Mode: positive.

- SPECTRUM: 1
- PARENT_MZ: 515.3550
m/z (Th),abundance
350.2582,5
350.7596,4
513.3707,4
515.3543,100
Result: Tentative composition C26H52NaO8+. This scan alone may not settle the call. It comes off at 9.6 min.

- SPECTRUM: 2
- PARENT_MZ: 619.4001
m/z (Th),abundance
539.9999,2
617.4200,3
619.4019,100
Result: Tentative composition C30H60NaO11+. This scan alone may not settle the call. It comes off at 8.4 min.

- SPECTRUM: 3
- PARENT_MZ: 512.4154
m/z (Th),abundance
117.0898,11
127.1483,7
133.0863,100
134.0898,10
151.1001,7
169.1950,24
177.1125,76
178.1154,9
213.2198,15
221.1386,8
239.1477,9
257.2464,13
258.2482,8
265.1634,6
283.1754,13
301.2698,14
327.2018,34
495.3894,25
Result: Tentatively Dodecylheptaglycol, CCCCCCCCCCCCOCCOCCOCCOCCOCCOCCOCCO or a related isomer (C26H54O8, [M+NH4]+). It comes off at 8.8 min.
Candidates for C26H54O8 [M+NH4]+, with the chance of each: Dodecylheptaglycol, CCCCCCCCCCCCOCCOCCOCCOCCOCCOCCOCCO (64%); other (36%)
Peaks: 117.0898 C6H13O2+; 127.1483 C9H19+; 133.0863 C6H13O3+; 169.1950 C12H25+; 177.1125 C8H17O4+; 213.2198 C14H29O+; 221.1386 C10H21O5+; 239.1477 C10H23O6+; 257.2464 C16H33O2+; 265.1634 C12H25O6+; 283.1754 C12H27O7+; 327.2018 C14H31O8+ loss of C12H27N; 495.3894 C26H55O8+ loss of NH3

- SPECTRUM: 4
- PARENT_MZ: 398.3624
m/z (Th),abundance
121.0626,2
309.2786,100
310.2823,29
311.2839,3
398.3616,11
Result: Tentatively CCCCCCCCC=CCCCCCCCC(=O)OCC[N+](C)(C)CCO or a related isomer (C24H48NO3, [M]+). Likely class: Fatty Acyls. It comes off at 8.6 min.
Candidates for C24H48NO3 [M]+, with the chance of each: CCCCCCCCC=CCCCCCCCC(=O)OCC[N+](C)(C)CCO (58%); other (42%)
Peaks: 309.2786 C20H37O2+ loss of C4H11NO; 398.3616 C24H48NO3+ precursor

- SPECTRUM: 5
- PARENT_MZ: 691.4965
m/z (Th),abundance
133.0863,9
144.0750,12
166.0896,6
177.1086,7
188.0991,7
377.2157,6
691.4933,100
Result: Tentative composition C35H72NaO11+. This ion alone may not settle the call. It comes off at 10.0 min.

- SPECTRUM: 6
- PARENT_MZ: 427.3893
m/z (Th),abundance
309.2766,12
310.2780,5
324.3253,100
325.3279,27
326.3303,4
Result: Tentatively carboxymethyl-dimethyl-[3-(octadecanoylamino)propyl]azanium, CCCCCCCCCCCCCCCCCC(=O)NCCC[N+](C)(C)CC(=O)[O-] or a related isomer (C25H50N2O3, [M+H]+). It comes off at 8.7 min.
Candidates for C25H50N2O3 [M+H]+, with the chance of each: carboxymethyl-dimethyl-[3-(octadecanoylamino)propyl]azanium, CCCCCCCCCCCCCCCCCC(=O)NCCC[N+](C)(C)CC(=O)[O-] (68%); CC(C)CCCCCCCCCCCCCCC(=O)NCCC[N+](C)(C)CC(=O)[O-] (6%); other (26%)
Peaks: 309.2766 C20H37O2+ loss of C5H14N2O; 324.3253 C21H42NO+ loss of C4H9NO2

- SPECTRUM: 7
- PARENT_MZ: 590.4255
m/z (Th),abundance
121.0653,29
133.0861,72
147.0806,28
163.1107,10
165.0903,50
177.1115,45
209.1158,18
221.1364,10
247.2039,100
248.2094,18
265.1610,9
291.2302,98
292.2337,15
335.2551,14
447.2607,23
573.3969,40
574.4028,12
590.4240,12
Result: Tentatively CCCCCCCCCc1ccc(OCCOCCOCCOCCOCCOCCOCCOCCO)cc1 or a related isomer (C31H56O9, [M+NH4]+). Likely class: Benzene and substituted derivatives. It comes off at 8.5 min.
Candidates for C31H56O9 [M+NH4]+, with the chance of each: CCCCCCC(C)(C)c1ccc(OCCOCCOCCOCCOCCOCCOCCOCCO)cc1 (19%); CCCCCCCCCc1ccc(OCCOCCOCCOCCOCCOCCOCCOCCO)cc1 (19%); other (62%)
Peaks: 121.0653 C8H9O+; 147.0806 C10H11O+; 163.1107 C11H15O+; 165.0903 C10H13O2+; 209.1158 C12H17O3+; 247.2039 C17H27O+; 265.1610 C19H21O+; 291.2302 C19H31O2+; 447.2607 C22H39O9+ loss of C9H21N; 573.3969 C31H57O9+ loss of NH3; 590.4240 C31H60NO9+ precursor

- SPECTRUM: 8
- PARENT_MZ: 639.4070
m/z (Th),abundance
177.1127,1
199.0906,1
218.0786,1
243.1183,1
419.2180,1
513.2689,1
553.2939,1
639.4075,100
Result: Tentative composition C35H59O10+. This scan alone may not settle the call. It comes off at 8.5 min.
Candidates for C35H58O10 [M+H]+, with the chance of each: CCCCCCC1C(=O)OC(C)C(O)C=CC=CC=CC=CC=C(C)C(O)CC(O)CC(O)CC(O)CC(O)CC(O)CC1O (31%); other (69%)
Peaks: 243.1183 C19H15+; 513.2689 C26H41O10+ loss of C9H18; 553.2939 C29H45O10+ loss of C6H14; 639.4075 C35H59O10+ precursor

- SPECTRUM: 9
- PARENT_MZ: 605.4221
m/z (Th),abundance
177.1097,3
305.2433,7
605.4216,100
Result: [M+Na]+ of C30H62O10; probably Polidocanol, CCCCCCCCCCCCOCCOCCOCCOCCOCCOCCOCCOCCOCCO or a near isomer. It comes off at 8.8 min.
Candidates for C30H62O10 [M+Na]+, with the chance of each: Polidocanol, CCCCCCCCCCCCOCCOCCOCCOCCOCCOCCOCCOCCOCCO (78%); other (22%)

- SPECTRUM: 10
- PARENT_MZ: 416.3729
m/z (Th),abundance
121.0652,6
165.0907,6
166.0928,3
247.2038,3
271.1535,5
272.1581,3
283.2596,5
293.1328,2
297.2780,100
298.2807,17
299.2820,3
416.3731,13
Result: Tentative composition C24H50NO4+. It comes off at 8.6 min.
Candidates for C24H50NO4 [M]+, with the chance of each: CCCCCCCCCCCCCCCCC(=O)OCC[N+](C)(CCO)CCO (in silico) (11%); other (89%)
Peaks: 121.0652 C8H9O+; 165.0907 C10H13O2+; 283.2596 C18H35O2+ loss of C6H15NO2; 297.2780 C19H37O2+ loss of C5H13NO2; 416.3731 C24H50NO4+ precursor

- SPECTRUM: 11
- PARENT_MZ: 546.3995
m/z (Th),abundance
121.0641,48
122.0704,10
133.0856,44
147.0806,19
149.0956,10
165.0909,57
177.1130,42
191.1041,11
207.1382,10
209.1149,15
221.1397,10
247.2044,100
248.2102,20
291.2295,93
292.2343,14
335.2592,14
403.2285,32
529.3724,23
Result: Tentatively CCCCCCCCCc1ccc(OCCOCCOCCOCCOCCOCCOCCO)cc1 or a related isomer (C29H52O8, [M+NH4]+). It comes off at 8.6 min.
Candidates for C29H52O8 [M+NH4]+, with the chance of each: CCCCCCCCCc1ccc(OCCOCCOCCOCCOCCOCCOCCO)cc1 (21%); CCCCCCC(C)(C)c1ccc(OCCOCCOCCOCCOCCOCCOCCO)cc1 (17%); other (62%)
Peaks: 121.0641 C8H9O+; 147.0806 C10H11O+; 149.0956 C10H13O+; 165.0909 C10H13O2+; 207.1382 C13H19O2+; 209.1149 C12H17O3+; 247.2044 C17H27O+; 291.2295 C19H31O2+; 403.2285 C20H35O8+ loss of C9H21N; 529.3724 C29H53O8+ loss of NH3

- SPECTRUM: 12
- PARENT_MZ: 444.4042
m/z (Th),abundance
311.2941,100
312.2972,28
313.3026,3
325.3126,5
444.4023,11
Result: Tentative composition C26H54NO4+. It comes off at 9.5 min.
Candidates for C26H54NO4 [M]+, with the chance of each: CCCCCCCCCCCCCCCCCC(=O)OCC[N+](C)(C)CCOCCO (in silico) (11%); other (89%)
Peaks: 311.2941 C20H39O2+ loss of C6H15NO2; 325.3126 C21H41O2+ loss of C5H13NO2; 444.4023 C26H54NO4+ precursor

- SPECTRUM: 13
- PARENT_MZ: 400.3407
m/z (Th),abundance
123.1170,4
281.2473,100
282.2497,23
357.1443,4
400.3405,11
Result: Tentative composition C23H46NO4+. It comes off at 7.8 min.
Candidates for C23H46NO4 [M]+, with the chance of each: 2-[(3S)-3-acetyloxyhexadecanoyl]oxyethyl-trimethylazanium, CCCCCCCCCCCCCC(CC(=O)OCC[N+](C)(C)C)OC(C)=O (16%); other (84%)
Peaks: 281.2473 C18H33O2+ loss of C5H13NO2; 400.3405 C23H46NO4+ precursor

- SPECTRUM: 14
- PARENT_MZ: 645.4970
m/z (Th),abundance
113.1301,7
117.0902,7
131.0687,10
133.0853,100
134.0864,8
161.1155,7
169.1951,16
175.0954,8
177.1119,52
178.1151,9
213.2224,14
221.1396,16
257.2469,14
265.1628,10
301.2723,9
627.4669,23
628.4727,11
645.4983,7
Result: Fragments with one fitting formula: 169.1951 C12H25+. Ranked ion formulas (unconfirmed): C35H70N2O6P+, score 0.39; C34H69N4O5S+, score 0.23. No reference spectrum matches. It comes off at 8.7 min.

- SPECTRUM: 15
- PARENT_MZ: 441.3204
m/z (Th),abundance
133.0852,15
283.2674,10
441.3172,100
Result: Likely formula C25H44O6 ([M+H]+, ion C25H45O6+). This scan alone may not settle the call. It comes off at 8.6 min.
Candidates for C25H44O6 [M+H]+, with the chance of each: CCCCCCCCCc1ccc(OCCOCCOCCOCCOCCO)cc1 (39%); other (61%)

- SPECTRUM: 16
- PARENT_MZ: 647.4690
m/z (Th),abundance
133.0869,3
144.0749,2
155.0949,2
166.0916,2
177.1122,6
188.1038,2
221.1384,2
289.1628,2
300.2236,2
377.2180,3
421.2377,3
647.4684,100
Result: Likely formula C33H68O10 ([M+Na]+, ion C33H68NaO10+). It comes off at 10.0 min.
Candidates for C33H68O10 [M+Na]+, with the chance of each: CCCCCCCCCCCCCCCOCCOCCOCCOCCOCCOCCOCCOCCOCCO (39%); CCCCCCCCCCCCCOCCOCCOCCOCCOCCOCCOCCOCCOCCOCC (12%); CCCCCCCCCCCCOCC(C)OCC(C)OCC(C)OCCOCCOCCOCCOCCOCCO (5%); other (44%)
Peaks: 133.0869 C6H13O3+; 177.1122 C8H17O4+; 221.1384 C10H21O5+; 377.2180 C16H34NaO8+; 421.2377 C18H38NaO9+; 647.4684 C33H68NaO10+ precursor

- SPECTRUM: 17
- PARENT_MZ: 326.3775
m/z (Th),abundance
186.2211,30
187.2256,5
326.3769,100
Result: [M]+ of C22H48N: Didecyl-dimethylammonium, CCCCCCCCCC[N+](C)(C)CCCCCCCCCC, or an isomer much like it. Likely class: Organonitrogen compounds. It comes off at 8.9 min.
Candidates for C22H48N [M]+, with the chance of each: Didecyl-dimethylammonium, CCCCCCCCCC[N+](C)(C)CCCCCCCCCC (96%); other (4%)
Peaks: 186.2211 C12H28N+ loss of C10H20; 326.3769 C22H48N+ precursor

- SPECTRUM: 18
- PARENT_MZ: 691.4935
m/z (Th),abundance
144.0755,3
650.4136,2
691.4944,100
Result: Tentative composition C35H72NaO11+. This scan alone may not settle the call. It comes off at 10.0 min.

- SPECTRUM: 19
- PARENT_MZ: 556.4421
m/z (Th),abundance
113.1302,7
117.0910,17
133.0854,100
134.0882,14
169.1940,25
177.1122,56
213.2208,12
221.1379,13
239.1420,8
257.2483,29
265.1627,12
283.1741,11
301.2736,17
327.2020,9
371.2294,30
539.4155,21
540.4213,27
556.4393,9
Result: Tentatively Octaethylene glycol monododecyl ether, CCCCCCCCCCCCOCCOCCOCCOCCOCCOCCOCCOCCO or a related isomer (C28H58O9, [M+NH4]+). Likely class: Organooxygen compounds. It comes off at 8.8 min.
Candidates for C28H58O9 [M+NH4]+, with the chance of each: Octaethylene glycol monododecyl ether, CCCCCCCCCCCCOCCOCCOCCOCCOCCOCCOCCOCCO (60%); other (40%)
Peaks: 117.0910 C6H13O2+; 133.0854 C6H13O3+; 169.1940 C12H25+; 177.1122 C8H17O4+; 213.2208 C14H29O+; 221.1379 C10H21O5+; 239.1420 C17H19O+; 257.2483 C16H33O2+; 265.1627 C12H25O6+; 283.1741 C12H27O7+; 301.2736 C18H37O3+; 327.2020 C14H31O8+; 371.2294 C16H35O9+ loss of C12H27N; 539.4155 C28H59O9+ loss of NH3; 556.4393 C28H62NO9+ precursor

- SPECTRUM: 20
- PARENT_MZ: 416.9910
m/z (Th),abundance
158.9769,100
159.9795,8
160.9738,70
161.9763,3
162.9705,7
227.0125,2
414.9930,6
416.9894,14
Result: Reads as inorganic or metal-containing ion. It comes off at 6.9 min.

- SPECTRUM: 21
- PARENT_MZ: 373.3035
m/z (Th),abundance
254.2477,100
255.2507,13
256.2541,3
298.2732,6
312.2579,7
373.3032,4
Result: [M+H]+ of C20H40N2O4; probably CCCCCCCCCCCCCC(=O)NCCN(CCO)CC(=O)O or a near isomer. Likely class: Carboxylic acids and derivatives. It comes off at 6.9 min.
Candidates for C20H40N2O4 [M+H]+, with the chance of each: CCCCCCCCCCCCCC(=O)NCCN(CCO)CC(=O)O (81%); other (19%)
Peaks: 254.2477 C16H32NO+ loss of C4H9NO3; 298.2732 C18H36NO2+ loss of C2H5NO2; 373.3032 C20H41N2O4+ precursor

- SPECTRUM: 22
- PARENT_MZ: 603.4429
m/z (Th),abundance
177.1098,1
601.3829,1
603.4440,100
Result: Tentative composition C31H64NaO9+. This scan alone may not settle the call. It comes off at 10.1 min.

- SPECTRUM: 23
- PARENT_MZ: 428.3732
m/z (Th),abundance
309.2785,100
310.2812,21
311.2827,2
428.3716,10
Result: Tentatively CCCCCCCCC=CCCCCCCCC(=O)OCC[N+](C)(CCO)CCO or a related isomer (C25H50NO4, [M]+). It comes off at 8.4 min.
Candidates for C25H50NO4 [M]+, with the chance of each: CCCCCCCCC=CCCCCCCCC(=O)OCC[N+](C)(CCO)CCO (59%); other (41%)
Peaks: 309.2785 C20H37O2+ loss of C5H13NO2; 428.3716 C25H50NO4+ precursor

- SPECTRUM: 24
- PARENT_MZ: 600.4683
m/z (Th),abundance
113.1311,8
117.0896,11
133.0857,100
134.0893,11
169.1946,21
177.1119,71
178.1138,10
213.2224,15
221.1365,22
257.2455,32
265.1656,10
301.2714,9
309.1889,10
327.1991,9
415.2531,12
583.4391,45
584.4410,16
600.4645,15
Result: Tentatively Polidocanol, CCCCCCCCCCCCOCCOCCOCCOCCOCCOCCOCCOCCOCCO or a related isomer (C30H62O10, [M+NH4]+). Likely class: Organooxygen compounds. It comes off at 8.7 min.
Candidates for C30H62O10 [M+NH4]+, with the chance of each: Polidocanol, CCCCCCCCCCCCOCCOCCOCCOCCOCCOCCOCCOCCOCCO (58%); other (42%)
Peaks: 113.1311 C8H17+; 117.0896 C6H13O2+; 133.0857 C6H13O3+; 169.1946 C12H25+; 177.1119 C8H17O4+; 213.2224 C14H29O+; 221.1365 C10H21O5+; 257.2455 C16H33O2+; 265.1656 C12H25O6+; 301.2714 C18H37O3+; 309.1889 C14H29O7+; 415.2531 C18H39O10+ loss of C12H27N; 583.4391 C30H63O10+ loss of NH3; 600.4645 C30H66NO10+ precursor

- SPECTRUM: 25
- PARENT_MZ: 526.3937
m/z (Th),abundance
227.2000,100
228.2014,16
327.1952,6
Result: Tentatively CCCCCCCCCCCCOCCOCCOCCOCCOCCOCCOCC(=O)O or a related isomer (C26H52O9, [M+NH4]+). This ion alone may not settle the call. It comes off at 8.4 min.
Peaks: 227.2000 C14H27O2+

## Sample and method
Study organism: Homo sapiens
Mass spectrometer: maXis
Material: child mattress dust
Health: asthma
Data set: Mattress Dust
Tags: asthma
Accession: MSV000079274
